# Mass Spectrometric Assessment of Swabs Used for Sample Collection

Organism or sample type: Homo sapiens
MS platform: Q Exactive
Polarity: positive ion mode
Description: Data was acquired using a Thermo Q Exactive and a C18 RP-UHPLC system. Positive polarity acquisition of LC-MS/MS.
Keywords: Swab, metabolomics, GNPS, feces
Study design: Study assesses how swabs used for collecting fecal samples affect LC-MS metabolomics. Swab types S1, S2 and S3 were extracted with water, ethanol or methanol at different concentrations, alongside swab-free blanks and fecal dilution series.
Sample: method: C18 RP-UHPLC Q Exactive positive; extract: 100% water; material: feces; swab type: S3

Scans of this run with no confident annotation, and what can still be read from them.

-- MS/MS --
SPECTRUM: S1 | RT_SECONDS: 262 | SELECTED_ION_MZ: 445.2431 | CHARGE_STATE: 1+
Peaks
125.097 | 100% (C8H13O+),
109.101 | 93% (C8H13+),
173.118 | 71% (C9H17O3+),
97.101 | 64% (C7H13+),
189.112 | 52% (C9H17O4+),
67.055 | 48% (C5H7+),
95.086 | 34% (C7H11+),
107.086 | 30% (C8H11+),
83.086 | 26% (C6H11+),
155.107 | 26% (C9H15O2+),
227.129 | 25% (C12H19O4+),
55.055 | 25% (C4H7+),
81.070 | 23% (C6H9+),
119.086 | 23% (C9H11+)
Result: Ion C22H37O9+, likely [M+H]+ of C22H36O9; structure open. Estimated probability 0.71.

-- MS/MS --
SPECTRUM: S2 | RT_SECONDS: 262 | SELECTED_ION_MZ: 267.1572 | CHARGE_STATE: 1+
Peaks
267.157 | 100% (C13H24NaO4+ precursor),
245.047 | 17%,
209.117 | 11%,
249.149 | 10%,
93.070 | 9% (C7H9+),
107.086 | 8% (C8H11+),
81.070 | 7% (C6H9+),
95.086 | 7% (C7H11+),
163.112 | 7% (C11H15O+),
121.101 | 6% (C9H13+),
229.053 | 5%,
109.065 | 5% (C7H9O+),
249.185 | 5%,
207.138 | 5% (C13H19O2+)
Result: Tentative composition C13H24NaO4+. Another ion of the same compound would help confirm this. Estimated probability 0.87.

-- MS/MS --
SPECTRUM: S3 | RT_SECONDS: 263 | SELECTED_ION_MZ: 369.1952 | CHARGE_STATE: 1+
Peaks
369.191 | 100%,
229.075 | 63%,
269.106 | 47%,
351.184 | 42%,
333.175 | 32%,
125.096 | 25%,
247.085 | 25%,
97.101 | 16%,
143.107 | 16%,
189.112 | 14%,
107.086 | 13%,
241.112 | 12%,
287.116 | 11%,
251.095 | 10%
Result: Neutral losses: H2O to 351.184, 2 H2O to 333.175. Small ions: 143.107 C8H15O2+, 125.096 C8H13O+, 107.086 C8H11+, 97.101 C7H13+. Tentative formulas, best first: C16H35O5P2+ 0.45; C16H33O7S+ 0.09.

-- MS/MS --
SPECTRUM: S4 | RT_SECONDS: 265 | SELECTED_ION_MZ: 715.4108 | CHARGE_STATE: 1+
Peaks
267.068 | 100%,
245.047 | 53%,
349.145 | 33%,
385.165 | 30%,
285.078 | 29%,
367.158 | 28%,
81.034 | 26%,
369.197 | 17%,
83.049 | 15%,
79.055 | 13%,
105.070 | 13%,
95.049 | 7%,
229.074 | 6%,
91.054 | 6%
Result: Small ions: 105.070 C8H9+, 95.049 C6H7O+, 91.054 C7H7+, 83.049 C5H7O+, 81.034 C5H5O+, 79.055 C6H7+.

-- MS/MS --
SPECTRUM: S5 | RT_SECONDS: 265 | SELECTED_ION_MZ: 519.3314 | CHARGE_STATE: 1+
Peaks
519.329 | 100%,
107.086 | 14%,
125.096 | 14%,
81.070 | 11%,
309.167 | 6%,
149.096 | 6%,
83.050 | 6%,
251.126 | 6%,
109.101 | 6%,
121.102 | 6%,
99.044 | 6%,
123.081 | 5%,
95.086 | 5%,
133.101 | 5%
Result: Small ions: 149.096 C10H13O+, 133.101 C10H13+, 125.096 C8H13O+, 123.081 C8H11O+, 109.101 C8H13+, 107.086 C8H11+, 99.044 C5H7O2+, 95.086 C7H11+, 83.050 C5H7O+, 81.070 C6H9+. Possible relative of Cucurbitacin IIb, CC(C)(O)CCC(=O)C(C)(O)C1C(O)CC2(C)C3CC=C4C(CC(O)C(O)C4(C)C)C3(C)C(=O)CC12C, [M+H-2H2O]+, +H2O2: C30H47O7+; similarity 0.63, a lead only.

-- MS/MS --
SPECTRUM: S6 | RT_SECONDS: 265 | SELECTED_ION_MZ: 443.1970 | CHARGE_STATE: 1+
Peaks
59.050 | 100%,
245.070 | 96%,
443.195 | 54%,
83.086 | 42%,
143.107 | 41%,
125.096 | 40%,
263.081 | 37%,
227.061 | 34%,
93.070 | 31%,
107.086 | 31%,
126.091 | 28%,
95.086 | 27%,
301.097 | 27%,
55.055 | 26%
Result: Tentative formulas, best first: C27H27N2O4+ 0.64. If right, neutral C27H26N2O4, [M+H]+. Under C27H27N2O4+: assigned ions: 301.097 C19H13N2O2+, 245.070 C16H9N2O+, 143.107 C8H15O2+, 126.091 C7H12NO+, 125.096 C8H13O+, 107.086 C8H11+, 95.086 C7H11+, 93.070 C7H9+, 83.086 C6H11+, 59.050 C3H7O+, 55.055 C4H7+.

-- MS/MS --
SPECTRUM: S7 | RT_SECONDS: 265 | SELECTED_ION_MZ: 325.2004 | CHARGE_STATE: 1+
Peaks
325.200 | 100% (C18H29O5+ precursor),
97.065 | 64% (C6H9O+),
123.080 | 42% (C8H11O+),
95.086 | 38% (C7H11+),
81.070 | 33% (C6H9+),
109.101 | 31% (C8H13+),
93.070 | 30% (C7H9+),
99.044 | 29% (C5H7O2+),
289.180 | 28% (C18H25O3+),
137.096 | 28% (C9H13O+),
107.086 | 26% (C8H11+),
71.050 | 25% (C4H7O+),
125.096 | 24% (C8H13O+),
151.076 | 23% (C9H11O2+)
Result: Tentative composition C18H29O5+. A better scan would help confirm this. Estimated probability 0.84.
Possible structures for C18H28O5 [M+H]+ (probability): Hymeglusin, CC(=CC(=O)O)C=C(C)CC(C)CCCCC1OC(=O)C1CO 14%; something else 86%

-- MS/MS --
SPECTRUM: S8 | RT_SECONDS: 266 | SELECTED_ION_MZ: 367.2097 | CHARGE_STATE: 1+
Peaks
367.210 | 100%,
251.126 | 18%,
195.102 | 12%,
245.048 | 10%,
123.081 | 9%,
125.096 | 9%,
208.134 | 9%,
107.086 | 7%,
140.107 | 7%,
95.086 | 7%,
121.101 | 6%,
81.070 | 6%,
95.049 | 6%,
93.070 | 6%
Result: Small ions: 140.107 C8H14NO+, 125.096 C8H13O+, 123.081 C8H11O+, 121.101 C9H13+, 107.086 C8H11+, 95.086 C7H11+, 95.049 C6H7O+, 93.070 C7H9+, 81.070 C6H9+.

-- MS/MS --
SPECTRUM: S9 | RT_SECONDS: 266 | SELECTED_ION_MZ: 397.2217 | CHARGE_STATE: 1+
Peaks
209.118 | 100% (C12H17O3+),
81.070 | 80% (C6H9+),
397.223 | 71% (C21H33O7+ precursor),
149.096 | 45% (C10H13O+),
107.086 | 44% (C8H11+),
191.108 | 43% (C12H15O2+),
109.101 | 42% (C8H13+),
125.096 | 40% (C8H13O+),
93.070 | 36% (C7H9+),
101.060 | 32% (C5H9O2+),
95.086 | 31% (C7H11+),
272.128 | 27%,
121.101 | 25% (C9H13+),
189.112 | 24% (C9H17O4+)
Result: Tentative composition C21H33O7+. Another ion of the same compound would help confirm this. Estimated probability 0.54.

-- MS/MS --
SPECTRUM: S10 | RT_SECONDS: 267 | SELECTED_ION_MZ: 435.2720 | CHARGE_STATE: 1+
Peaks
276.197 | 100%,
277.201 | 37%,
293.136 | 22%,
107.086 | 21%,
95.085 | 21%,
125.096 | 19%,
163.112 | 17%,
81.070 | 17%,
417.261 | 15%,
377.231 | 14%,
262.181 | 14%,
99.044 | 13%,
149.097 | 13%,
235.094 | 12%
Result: Neutral losses: H2O to 417.261. Small ions: 163.112 C11H15O+, 149.097 C10H13O+, 125.096 C8H13O+, 107.086 C8H11+, 99.044 C5H7O2+, 95.085 C7H11+, 81.070 C6H9+.

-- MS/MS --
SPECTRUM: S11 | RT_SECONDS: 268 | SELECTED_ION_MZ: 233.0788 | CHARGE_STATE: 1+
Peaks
233.079 | 100% (C11H14NaO4+ precursor),
175.112 | 23%,
147.117 | 19%,
215.144 | 16%,
145.101 | 15%,
173.133 | 15%,
107.086 | 14% (C8H11+),
133.102 | 14%,
81.070 | 12% (C6H9+),
131.085 | 12% (C10H11+),
119.086 | 11% (C9H11+),
187.149 | 11%,
135.081 | 10% (C9H11O+),
157.102 | 10%
Result: Tentative composition C11H14NaO4+. Estimated probability 0.59.

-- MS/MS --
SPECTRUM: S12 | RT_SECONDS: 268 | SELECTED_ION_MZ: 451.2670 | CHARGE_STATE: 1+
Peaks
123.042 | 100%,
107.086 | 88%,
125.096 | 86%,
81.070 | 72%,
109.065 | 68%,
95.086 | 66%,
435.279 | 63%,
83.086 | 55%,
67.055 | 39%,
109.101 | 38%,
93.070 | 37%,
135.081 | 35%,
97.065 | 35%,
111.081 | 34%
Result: Small ions: 135.081 C9H11O+, 125.096 C8H13O+, 111.081 C7H11O+, 109.101 C8H13+, 109.065 C7H9O+, 107.086 C8H11+, 97.065 C6H9O+, 95.086 C7H11+, 93.070 C7H9+, 83.086 C6H11+, 81.070 C6H9+, 67.055 C5H7+.

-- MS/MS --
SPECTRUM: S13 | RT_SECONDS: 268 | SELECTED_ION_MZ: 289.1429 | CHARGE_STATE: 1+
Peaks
289.143 | 100% (C17H21O4+ precursor),
137.060 | 53% (C8H9O2+),
271.133 | 36% (C17H19O3+),
243.175 | 28%,
175.076 | 25% (C11H11O2+),
229.123 | 22% (C15H17O2+),
253.123 | 21% (C17H17O2+),
227.107 | 18% (C15H15O2+),
197.096 | 17% (C14H13O+),
225.165 | 11%,
221.097 | 8% (C16H13O+),
95.086 | 7% (C7H11+),
271.169 | 7%,
215.180 | 7%
Result: Tentative composition C17H21O4+. Estimated probability 0.81.

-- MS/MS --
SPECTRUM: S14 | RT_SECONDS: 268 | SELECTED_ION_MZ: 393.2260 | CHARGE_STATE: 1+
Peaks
393.226 | 100% (C20H34NaO6+ precursor),
125.096 | 15% (C8H13O+),
107.086 | 15% (C8H11+),
127.112 | 12% (C8H15O+),
349.234 | 12% (C19H34NaO4+),
123.080 | 12% (C8H11O+),
95.086 | 11% (C7H11+),
109.065 | 11% (C7H9O+),
99.044 | 10% (C5H7O2+),
121.101 | 9% (C9H13+),
93.070 | 8% (C7H9+),
95.049 | 7% (C6H7O+),
85.065 | 7% (C5H9O+),
71.050 | 7% (C4H7O+)
Result: Ion C20H34NaO6+, likely [M+Na]+ of C20H34O6; structure open. Estimated probability 0.75.

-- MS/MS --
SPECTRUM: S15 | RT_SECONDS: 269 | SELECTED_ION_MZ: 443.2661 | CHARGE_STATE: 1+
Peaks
59.050 | 100% (C3H7O+),
125.096 | 49% (C8H13O+),
107.086 | 43% (C8H11+),
81.070 | 42% (C6H9+),
95.086 | 37% (C7H11+),
163.112 | 34% (C11H15O+),
121.102 | 32% (C9H13+),
79.055 | 29% (C6H7+),
55.055 | 27% (C4H7+),
119.086 | 27% (C9H11+),
109.101 | 26% (C8H13+),
123.081 | 24% (C8H11O+),
83.086 | 23% (C6H11+),
99.044 | 23% (C5H7O2+)
Result: Tentative composition C23H39O8+. A better scan would help confirm this. Estimated probability 0.78.

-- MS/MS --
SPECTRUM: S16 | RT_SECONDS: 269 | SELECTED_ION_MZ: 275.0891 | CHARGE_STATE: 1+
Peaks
275.089 | 100% (C13H16NaO5+ precursor),
189.128 | 13%,
257.191 | 9%,
147.117 | 9% (C11H15+),
119.086 | 9% (C9H11+),
105.070 | 8% (C8H9+),
133.102 | 8% (C10H13+),
131.086 | 7% (C10H11+),
81.070 | 7% (C6H9+),
107.086 | 7% (C8H11+),
95.086 | 7% (C7H11+),
145.102 | 7% (C11H13+),
257.153 | 6%,
159.117 | 6%
Result: Ion C13H16NaO5+, likely [M+Na]+ of C13H16O5; structure open. Estimated probability 0.86.

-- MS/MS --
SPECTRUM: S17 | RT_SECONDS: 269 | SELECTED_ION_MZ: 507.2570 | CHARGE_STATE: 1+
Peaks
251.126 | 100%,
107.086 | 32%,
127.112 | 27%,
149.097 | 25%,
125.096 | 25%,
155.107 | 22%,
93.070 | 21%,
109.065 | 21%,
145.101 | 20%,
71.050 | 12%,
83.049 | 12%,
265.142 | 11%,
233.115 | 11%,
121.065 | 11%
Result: Small ions: 155.107 C9H15O2+, 149.097 C10H13O+, 145.101 C11H13+, 127.112 C8H15O+, 125.096 C8H13O+, 121.065 C8H9O+, 109.065 C7H9O+, 107.086 C8H11+, 93.070 C7H9+, 83.049 C5H7O+, 71.050 C4H7O+. Tentative formulas, best first: C25H40NaO9+ 0.31.

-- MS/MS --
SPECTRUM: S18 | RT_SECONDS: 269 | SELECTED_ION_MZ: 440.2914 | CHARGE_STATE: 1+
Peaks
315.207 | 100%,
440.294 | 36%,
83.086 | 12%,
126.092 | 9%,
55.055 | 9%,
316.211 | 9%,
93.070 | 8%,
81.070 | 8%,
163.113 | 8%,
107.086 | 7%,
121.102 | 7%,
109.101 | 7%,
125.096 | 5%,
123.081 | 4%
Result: Tentative formulas, best first: C26H38N3O3+ 0.58. If right, neutral C26H37N3O3, [M+H]+. Under C26H38N3O3+: fragment formulas: 315.207 C19H27N2O2+, 163.113 C11H15O+, 126.092 C7H12NO+, 125.096 C8H13O+, 123.081 C8H11O+, 121.102 C9H13+, 109.101 C8H13+, 107.086 C8H11+, 93.070 C7H9+, 83.086 C6H11+, 81.070 C6H9+, 55.055 C4H7+.

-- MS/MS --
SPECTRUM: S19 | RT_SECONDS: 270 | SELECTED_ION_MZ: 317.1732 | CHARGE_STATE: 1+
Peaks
317.173 | 100% (C17H26NaO4+ precursor),
155.070 | 42% (C8H11O3+),
299.201 | 20%,
107.086 | 19% (C8H11+),
95.086 | 17% (C7H11+),
55.055 | 16% (C4H7+),
119.086 | 15% (C9H11+),
81.070 | 15% (C6H9+),
93.070 | 13% (C7H9+),
123.080 | 9% (C8H11O+),
121.065 | 8% (C8H9O+),
109.065 | 8% (C7H9O+),
83.086 | 8% (C6H11+),
109.102 | 8% (C8H13+)
Result: Tentative composition C17H26NaO4+. Estimated probability 0.57.

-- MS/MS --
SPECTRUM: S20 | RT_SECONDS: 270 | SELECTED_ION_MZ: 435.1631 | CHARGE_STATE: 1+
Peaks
435.164 | 100% (C20H28NaO9+ precursor),
262.181 | 4%,
377.231 | 2%,
293.137 | 2% (C14H22NaO5+),
417.267 | 2%,
125.097 | 2% (C8H13O+),
107.086 | 1% (C8H11+),
95.086 | 1% (C7H11+),
81.070 | 1% (C6H9+),
263.183 | 1%,
99.044 | 1% (C5H7O2+),
93.070 | 1% (C7H9+),
290.213 | 1%,
109.065 | 1% (C7H9O+)
Result: Tentative composition C20H28NaO9+. A better scan would help confirm this. Estimated probability 0.72.

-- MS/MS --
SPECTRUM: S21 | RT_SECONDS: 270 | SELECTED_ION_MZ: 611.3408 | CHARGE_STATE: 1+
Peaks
168.102 | 100% (C9H14NO2+),
293.186 | 57% (C16H25N2O3+),
150.092 | 33% (C9H12NO+),
275.176 | 20% (C16H23N2O2+),
108.081 | 16% (C7H10N+),
180.103 | 4%,
611.349 | 4% (C33H47N4O7+ precursor),
89.060 | 4%,
81.034 | 3%,
95.049 | 3%,
169.105 | 3%,
83.086 | 3%
Result: Tentative composition C33H47N4O7+. Estimated probability 0.85.

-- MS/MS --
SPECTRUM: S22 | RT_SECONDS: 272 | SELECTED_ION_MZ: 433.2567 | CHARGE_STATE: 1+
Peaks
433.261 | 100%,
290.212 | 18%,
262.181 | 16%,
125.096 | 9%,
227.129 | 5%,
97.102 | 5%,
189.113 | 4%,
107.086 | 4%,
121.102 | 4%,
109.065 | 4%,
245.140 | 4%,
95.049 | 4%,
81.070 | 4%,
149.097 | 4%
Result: Small ions: 125.096 C8H13O+, 121.102 C9H13+, 109.065 C7H9O+, 107.086 C8H11+, 97.102 C7H13+, 95.049 C6H7O+, 81.070 C6H9+.

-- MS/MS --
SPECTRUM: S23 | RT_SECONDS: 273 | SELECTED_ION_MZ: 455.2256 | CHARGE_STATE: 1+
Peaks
455.226 | 100% (C21H36NaO9+ precursor),
211.095 | 27% (C9H16NaO4+),
267.121 | 21% (C12H20NaO5+),
125.096 | 8% (C8H13O+),
245.139 | 6% (C12H21O5+),
189.112 | 6% (C9H17O4+),
97.101 | 4% (C7H13+),
83.086 | 2% (C6H11+),
171.102 | 2% (C9H15O3+),
107.086 | 1% (C8H11+),
268.124 | 1%,
67.055 | 1%,
212.098 | 1%,
111.081 | 1%
Result: Tentative composition C21H36NaO9+.

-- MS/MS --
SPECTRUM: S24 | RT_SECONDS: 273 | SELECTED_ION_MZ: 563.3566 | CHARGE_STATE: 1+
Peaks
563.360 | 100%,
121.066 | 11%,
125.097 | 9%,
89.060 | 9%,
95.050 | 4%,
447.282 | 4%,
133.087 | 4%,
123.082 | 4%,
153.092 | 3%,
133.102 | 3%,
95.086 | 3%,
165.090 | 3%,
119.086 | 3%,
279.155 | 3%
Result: Small ions: 153.092 C9H13O2+, 133.102 C10H13+, 133.087 C6H13O3+, 125.097 C8H13O+, 121.066 C8H9O+, 119.086 C9H11+, 95.086 C7H11+, 95.050 C6H7O+, 89.060 C4H9O2+. Possible markers: 133.087 (polyethylene glycol unit), 89.060 (polyethylene glycol unit).

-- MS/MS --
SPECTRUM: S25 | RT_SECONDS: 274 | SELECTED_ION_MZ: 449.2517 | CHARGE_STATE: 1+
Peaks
449.250 | 100% (C23H38NaO7+ precursor),
248.165 | 17%,
276.197 | 16%,
278.211 | 13%,
333.168 | 12% (C17H26NaO5+),
125.096 | 8% (C8H13O+),
277.194 | 7%,
109.065 | 6% (C7H9O+),
349.198 | 6% (C18H30NaO5+),
307.151 | 6% (C15H24NaO5+),
107.085 | 6% (C8H11+),
95.086 | 6% (C7H11+),
81.070 | 5% (C6H9+),
133.102 | 5% (C10H13+)
Result: Ion C23H38NaO7+, likely [M+Na]+ of C23H38O7; structure open. A better scan would help confirm this. Estimated probability 0.71.

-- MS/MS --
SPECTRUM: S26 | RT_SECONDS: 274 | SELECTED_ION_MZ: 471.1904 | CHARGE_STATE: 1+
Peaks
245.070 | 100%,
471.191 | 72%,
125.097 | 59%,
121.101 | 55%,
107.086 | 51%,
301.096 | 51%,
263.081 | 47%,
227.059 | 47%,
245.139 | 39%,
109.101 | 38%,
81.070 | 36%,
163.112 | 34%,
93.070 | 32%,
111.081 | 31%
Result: Small ions: 163.112 C11H15O+, 125.097 C8H13O+, 121.101 C9H13+, 111.081 C7H11O+, 109.101 C8H13+, 107.086 C8H11+, 93.070 C7H9+, 81.070 C6H9+. Tentative formulas, best first: C20H31N4O7S+ 0.11.

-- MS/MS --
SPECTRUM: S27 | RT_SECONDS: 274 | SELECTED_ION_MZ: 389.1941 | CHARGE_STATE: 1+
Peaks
389.194 | 100% (C20H30NaO6+ precursor),
175.073 | 18% (C9H12NaO2+),
190.097 | 10%,
133.063 | 9% (C7H10NaO+),
163.074 | 9% (C8H12NaO2+),
107.085 | 8% (C8H11+),
233.116 | 8% (C12H18NaO3+),
133.102 | 6% (C10H13+),
147.079 | 6%,
123.042 | 6% (C5H8NaO2+),
109.101 | 4% (C8H13+),
99.044 | 4% (C5H7O2+),
119.086 | 4% (C9H11+),
109.065 | 3% (C7H9O+)
Result: Tentative composition C20H30NaO6+. Estimated probability 0.56.

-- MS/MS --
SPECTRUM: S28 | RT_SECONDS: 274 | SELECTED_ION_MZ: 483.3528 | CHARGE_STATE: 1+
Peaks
59.050 | 100% (C3H7O+),
123.042 | 39%,
117.091 | 26% (C6H13O2+),
57.034 | 9% (C3H5O+),
175.133 | 7% (C9H19O3+),
167.069 | 6%,
447.345 | 5%,
115.076 | 5% (C6H11O2+),
80.024 | 4%,
95.086 | 4% (C7H11+)
Result: [M+H]+ of C24H50O9, probably PPG (8), CC(O)COC(C)COC(C)COC(C)COC(C)COC(C)COC(C)COC(C)CO. Estimated probability 0.83.
Possible structures for C24H50O9 [M+H]+ (probability): PPG (8), CC(O)COC(C)COC(C)COC(C)COC(C)COC(C)COC(C)COC(C)CO 83%; something else 17%

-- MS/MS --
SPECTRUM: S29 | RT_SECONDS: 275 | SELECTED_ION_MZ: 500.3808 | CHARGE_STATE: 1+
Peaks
59.050 | 100% (C3H7O+),
117.091 | 43% (C6H13O2+),
175.134 | 14% (C9H19O3+),
57.034 | 10% (C3H5O+),
109.101 | 10% (C8H13+),
125.096 | 8% (C8H13O+),
81.070 | 8% (C6H9+),
95.086 | 8% (C7H11+),
107.086 | 7% (C8H11+),
97.065 | 4% (C6H9O+),
109.065 | 4% (C7H9O+),
123.081 | 4%,
119.086 | 4%,
99.044 | 4%
Result: Tentatively PPG (8), CC(O)COC(C)COC(C)COC(C)COC(C)COC(C)COC(C)COC(C)CO (C24H50O9, [M+NH4]+). Estimated probability 0.57.
Possible structures for C24H50O9 [M+NH4]+ (probability): PPG (8), CC(O)COC(C)COC(C)COC(C)COC(C)COC(C)COC(C)COC(C)CO 57%; CC(O)COC(C)COC(C)COC(C)COCC(C)OCC(C)OCC(C)OCC(C)O 8%; something else 35%
